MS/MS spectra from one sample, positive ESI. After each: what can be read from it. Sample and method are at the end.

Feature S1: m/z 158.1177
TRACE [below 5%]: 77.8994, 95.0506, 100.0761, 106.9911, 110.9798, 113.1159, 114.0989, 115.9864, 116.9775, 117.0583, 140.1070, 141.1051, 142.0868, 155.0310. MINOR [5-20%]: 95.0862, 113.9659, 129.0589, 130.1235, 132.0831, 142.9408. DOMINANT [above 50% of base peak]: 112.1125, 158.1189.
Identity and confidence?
Likely formula C8H15NO2 ([M+H]+, ion C8H16NO2+). This scan alone may not settle the call. tR 2.1 min.
Assigned peaks: 95.0862 C7H11+; 112.1125 C7H14N+; 130.1235 C7H16NO+; 158.1189 precursor

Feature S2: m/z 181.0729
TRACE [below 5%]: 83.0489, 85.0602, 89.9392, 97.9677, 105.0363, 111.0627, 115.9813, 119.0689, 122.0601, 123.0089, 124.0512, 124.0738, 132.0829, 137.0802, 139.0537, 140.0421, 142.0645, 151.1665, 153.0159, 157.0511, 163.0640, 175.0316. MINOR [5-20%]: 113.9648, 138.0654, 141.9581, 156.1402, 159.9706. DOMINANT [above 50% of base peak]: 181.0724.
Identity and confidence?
Best ion formula, uncertain: C7H9N4O2+. This scan alone may not settle the call. tR 2.1 min.

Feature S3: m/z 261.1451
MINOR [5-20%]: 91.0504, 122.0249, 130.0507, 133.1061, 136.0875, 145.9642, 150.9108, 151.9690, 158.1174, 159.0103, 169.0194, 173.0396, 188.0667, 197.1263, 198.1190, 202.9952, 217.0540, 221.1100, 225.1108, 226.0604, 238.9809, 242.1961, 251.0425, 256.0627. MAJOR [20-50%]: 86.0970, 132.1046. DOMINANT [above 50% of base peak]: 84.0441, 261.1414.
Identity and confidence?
Small ions: 158.1174 C8H16NO2+, 84.0441 C4H6NO+. Often a marker: 84.0441 (glutamate or glutamine fragment); isomers are possible. No confident formula. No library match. tR 2.1 min.

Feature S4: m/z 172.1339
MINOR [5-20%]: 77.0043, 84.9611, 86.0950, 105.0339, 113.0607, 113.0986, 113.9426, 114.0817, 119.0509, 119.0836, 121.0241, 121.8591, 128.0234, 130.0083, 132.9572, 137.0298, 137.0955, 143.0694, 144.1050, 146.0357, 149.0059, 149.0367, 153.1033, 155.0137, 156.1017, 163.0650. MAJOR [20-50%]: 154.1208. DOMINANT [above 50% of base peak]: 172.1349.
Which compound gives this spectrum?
Mass differences fit C3H9N to 113.0607. Small ions: 156.1017 C8H14NO2+. No confident formula. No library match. tR 2.1 min.

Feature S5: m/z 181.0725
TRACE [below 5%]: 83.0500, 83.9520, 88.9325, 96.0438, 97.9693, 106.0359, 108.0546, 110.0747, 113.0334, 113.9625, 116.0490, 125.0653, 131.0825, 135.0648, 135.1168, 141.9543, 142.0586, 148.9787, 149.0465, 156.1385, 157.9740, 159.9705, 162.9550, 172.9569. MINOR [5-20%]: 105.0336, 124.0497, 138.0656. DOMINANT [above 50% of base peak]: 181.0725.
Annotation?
Likely formula C7H8N4O2 ([M+H]+, ion C7H9N4O2+). tR 2.1 min.
Possible structures for C7H8N4O2 [M+H]+ (probability): Theobromine, Cn1cnc2c1c(=O)[nH]c(=O)n2C: 36%; Paraxanthine, Cn1c(O)nc2ncn(C)c2c1=O: 4%; other: 60%
Assigned peaks: 83.0500 C5H7O+; 96.0438 C5H6NO+; 124.0497 C5H6N3O+; 138.0656 C6H8N3O+; 149.0465 C6H5N4O+; 181.0725 precursor

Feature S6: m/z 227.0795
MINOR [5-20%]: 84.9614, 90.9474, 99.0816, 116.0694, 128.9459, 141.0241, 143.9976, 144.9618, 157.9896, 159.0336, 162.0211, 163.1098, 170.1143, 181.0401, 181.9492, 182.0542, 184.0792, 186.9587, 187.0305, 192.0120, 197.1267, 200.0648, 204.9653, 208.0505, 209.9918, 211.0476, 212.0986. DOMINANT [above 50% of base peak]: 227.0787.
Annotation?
Best ion formula, uncertain: C11H12N2NaO2+. This ion alone may not settle the call. tR 2.1 min.

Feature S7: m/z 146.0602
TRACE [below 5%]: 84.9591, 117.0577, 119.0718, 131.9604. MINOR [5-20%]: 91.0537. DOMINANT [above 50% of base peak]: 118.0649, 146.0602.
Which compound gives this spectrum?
Ion formula C9H8NO+; adduct and structure open. This scan alone may not settle the call. tR 2.2 min.
Assigned peaks: 91.0537 C7H7+; 118.0649 C8H8N+; 146.0602 precursor

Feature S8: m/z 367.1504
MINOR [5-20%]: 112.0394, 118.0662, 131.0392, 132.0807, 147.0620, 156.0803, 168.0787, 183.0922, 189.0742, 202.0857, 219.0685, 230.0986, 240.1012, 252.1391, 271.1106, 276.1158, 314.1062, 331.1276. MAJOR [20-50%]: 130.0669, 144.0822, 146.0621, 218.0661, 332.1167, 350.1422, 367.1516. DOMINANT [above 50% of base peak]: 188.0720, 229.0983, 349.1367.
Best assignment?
Ion formula C17H23N2O7+; adduct and structure open. tR 2.2 min.

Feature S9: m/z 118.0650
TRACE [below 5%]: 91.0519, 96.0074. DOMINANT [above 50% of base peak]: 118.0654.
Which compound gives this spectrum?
Ion formula C8H8N+; adduct and structure open. This scan alone may not settle the call. tR 2.2 min.

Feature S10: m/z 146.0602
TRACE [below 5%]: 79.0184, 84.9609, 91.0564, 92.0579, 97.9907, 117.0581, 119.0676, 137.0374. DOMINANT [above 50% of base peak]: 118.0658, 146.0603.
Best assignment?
Ion formula C9H8NO+; adduct and structure open. This scan alone may not settle the call. tR 2.2 min.
Assigned peaks: 118.0658 C8H8N+; 146.0603 precursor

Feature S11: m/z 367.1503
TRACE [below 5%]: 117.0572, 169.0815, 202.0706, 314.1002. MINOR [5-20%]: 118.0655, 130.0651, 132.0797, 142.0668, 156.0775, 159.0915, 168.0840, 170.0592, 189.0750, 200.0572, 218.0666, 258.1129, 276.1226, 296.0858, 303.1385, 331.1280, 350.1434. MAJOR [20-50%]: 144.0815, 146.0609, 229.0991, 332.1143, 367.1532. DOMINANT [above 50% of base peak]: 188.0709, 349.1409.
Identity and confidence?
Ion formula C17H23N2O7+; adduct and structure open. tR 2.2 min.

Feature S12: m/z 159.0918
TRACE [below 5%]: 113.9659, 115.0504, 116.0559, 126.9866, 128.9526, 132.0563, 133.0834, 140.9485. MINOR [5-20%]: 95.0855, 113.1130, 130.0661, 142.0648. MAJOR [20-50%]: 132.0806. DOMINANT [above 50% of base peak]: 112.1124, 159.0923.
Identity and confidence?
Ion formula C10H11N2+; adduct and structure open. This scan alone may not settle the call. tR 2.2 min.

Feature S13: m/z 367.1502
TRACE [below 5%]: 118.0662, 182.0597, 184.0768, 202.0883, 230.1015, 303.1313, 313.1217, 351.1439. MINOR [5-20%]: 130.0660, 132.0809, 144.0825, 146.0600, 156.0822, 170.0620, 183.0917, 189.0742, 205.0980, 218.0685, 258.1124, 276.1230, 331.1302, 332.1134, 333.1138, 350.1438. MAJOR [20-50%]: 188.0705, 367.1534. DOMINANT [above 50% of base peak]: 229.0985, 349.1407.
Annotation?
Likely 1-beta-D-Glucopyranosyl-L-tryptophan, NC(Cc1cn(C2OC(CO)C(O)C(O)C2O)c2ccccc12)C(=O)O or a close isomer (C17H22N2O7, [M+H]+). tR 2.2 min.
Possible structures for C17H22N2O7 [M+H]+ (probability): Tryptophan 2-C-mannoside, NC(Cc1c(C2OC(CO)C(O)C(O)C2O)[nH]c2ccccc12)C(=O)O: 30%; 1-beta-D-Glucopyranosyl-L-tryptophan, NC(Cc1cn(C2OC(CO)C(O)C(O)C2O)c2ccccc12)C(=O)O: 22%; O=C(O)C1Cc2c([nH]c3ccccc23)C(C(O)C(O)C(O)C(O)CO)N1: 3%; other: 45%
Assigned peaks: 130.0660 C9H8N+; 132.0809 C9H10N+; 146.0600 C9H8NO+; 183.0917 C12H11N2+; 188.0705 C11H10NO2+; 205.0980 C11H13N2O2+; 258.1124 C15H16NO3+; 276.1230 C15H18NO4+; 332.1134 C17H18NO6+; 349.1407 C17H21N2O6+; 367.1534 precursor

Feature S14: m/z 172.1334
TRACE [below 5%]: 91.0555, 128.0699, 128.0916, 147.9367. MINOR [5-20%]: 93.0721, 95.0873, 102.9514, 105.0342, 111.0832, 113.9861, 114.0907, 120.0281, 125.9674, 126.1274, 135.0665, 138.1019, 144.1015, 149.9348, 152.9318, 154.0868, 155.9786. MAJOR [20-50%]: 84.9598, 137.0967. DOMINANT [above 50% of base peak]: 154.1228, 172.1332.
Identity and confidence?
Likely formula C9H17NO2 ([M+H]+, ion C9H18NO2+). tR 2.2 min.
Possible structures for C9H17NO2 [M+H]+ (probability): gabapentin, NCC1(CC(=O)O)CCCCC1: 33%; other: 67%
Assigned peaks: 114.0907 C6H12NO+; 126.1274 C8H16N+; 137.0967 C9H13O+; 144.1015 C7H14NO2+; 154.1228 C9H16NO+; 172.1332 precursor

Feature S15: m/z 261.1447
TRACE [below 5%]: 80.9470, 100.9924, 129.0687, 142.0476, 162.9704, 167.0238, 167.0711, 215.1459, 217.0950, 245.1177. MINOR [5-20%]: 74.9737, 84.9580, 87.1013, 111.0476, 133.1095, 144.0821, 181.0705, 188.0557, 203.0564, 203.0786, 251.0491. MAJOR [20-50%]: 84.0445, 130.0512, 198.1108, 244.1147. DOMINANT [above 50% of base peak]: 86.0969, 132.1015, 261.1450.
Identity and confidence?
Likely gamma-Glutamylleucine, CC(C)CC(NC(=O)CCC(N)C(=O)O)C(=O)O or a close isomer (C11H20N2O5, [M+H]+). Likely class: Carboxylic acids and derivatives. tR 2.2 min.
Possible structures for C11H20N2O5 [M+H]+ (probability): gamma-Glutamylleucine, CC(C)CC(NC(=O)CCC(N)C(=O)O)C(=O)O: 43%; gamma-Glu-Ile, CCC(C)C(NC(=O)CCC(N)C(=O)O)C(=O)O: 17%; 2-[[(4S)-4-amino-4-carboxybutanoyl]amino]hexanoic acid, CCCCC(NC(=O)CCC(N)C(=O)O)C(=O)O: 3%; other: 37%
Assigned peaks: 84.0445 C4H6NO+; 86.0969 C5H12N+; 132.1015 C6H14NO2+; 167.0711 C9H11O3+; 188.0557 C7H10NO5+; 261.1450 precursor

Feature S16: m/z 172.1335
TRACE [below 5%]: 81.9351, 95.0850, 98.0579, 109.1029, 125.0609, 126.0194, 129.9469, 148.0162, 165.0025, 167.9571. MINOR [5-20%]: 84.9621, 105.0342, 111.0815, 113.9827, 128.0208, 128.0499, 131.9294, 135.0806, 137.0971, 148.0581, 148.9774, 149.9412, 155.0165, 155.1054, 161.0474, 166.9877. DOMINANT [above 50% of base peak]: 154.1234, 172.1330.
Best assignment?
[M+H]+ of C9H17NO2; best candidate, uncertain: gabapentin, NCC1(CC(=O)O)CCCCC1. tR 2.2 min.

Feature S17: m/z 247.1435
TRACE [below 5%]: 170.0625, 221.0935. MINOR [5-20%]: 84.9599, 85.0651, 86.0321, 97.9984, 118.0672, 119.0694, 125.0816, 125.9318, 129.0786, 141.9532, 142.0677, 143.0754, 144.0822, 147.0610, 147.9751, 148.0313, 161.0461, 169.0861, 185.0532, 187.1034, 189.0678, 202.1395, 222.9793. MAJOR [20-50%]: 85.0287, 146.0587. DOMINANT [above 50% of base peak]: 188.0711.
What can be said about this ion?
Ion formula C14H19N2O2+; adduct and structure open. This scan alone may not settle the call. tR 2.2 min.
Assigned peaks: 85.0287 C4H5O2+; 85.0651 C5H9O+; 188.0711 C11H10NO2+

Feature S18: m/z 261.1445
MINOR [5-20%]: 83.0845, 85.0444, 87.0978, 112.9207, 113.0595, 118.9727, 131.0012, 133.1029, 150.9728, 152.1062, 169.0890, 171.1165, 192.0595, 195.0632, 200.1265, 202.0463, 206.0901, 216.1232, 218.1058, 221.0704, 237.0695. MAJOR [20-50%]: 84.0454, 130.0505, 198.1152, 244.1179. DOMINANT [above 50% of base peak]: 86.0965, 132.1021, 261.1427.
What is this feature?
Mass differences fit NH3 to 244.1179, C5H7NO3 to 132.1021. Small ions: 132.1021 C6H14NO2+, 113.0595 C6H9O2+, 86.0965 C5H12N+. Often a marker: 86.0965 (leucine or isoleucine immonium); isomers are possible. No confident formula. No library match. tR 2.3 min.

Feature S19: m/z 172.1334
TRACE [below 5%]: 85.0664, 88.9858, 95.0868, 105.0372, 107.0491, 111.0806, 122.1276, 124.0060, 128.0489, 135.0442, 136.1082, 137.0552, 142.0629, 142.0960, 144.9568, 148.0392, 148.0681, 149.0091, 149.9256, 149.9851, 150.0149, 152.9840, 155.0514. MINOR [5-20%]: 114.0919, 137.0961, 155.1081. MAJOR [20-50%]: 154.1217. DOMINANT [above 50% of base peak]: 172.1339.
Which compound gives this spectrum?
[M+H]+ of C9H17NO2; best candidate, uncertain: gabapentin, NCC1(CC(=O)O)CCCCC1. tR 2.3 min.
Possible structures for C9H17NO2 [M+H]+ (probability): gabapentin, NCC1(CC(=O)O)CCCCC1: 56%; other: 44%
Assigned peaks: 111.0806 C7H11O+; 114.0919 C6H12NO+; 137.0961 C9H13O+; 154.1217 C9H16NO+; 172.1339 precursor

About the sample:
Species: Homo sapiens
MS platform: maXis 4G
Preparation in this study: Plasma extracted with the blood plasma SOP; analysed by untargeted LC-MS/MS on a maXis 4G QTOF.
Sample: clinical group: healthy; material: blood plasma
Project: Nobel twin study blood plasma
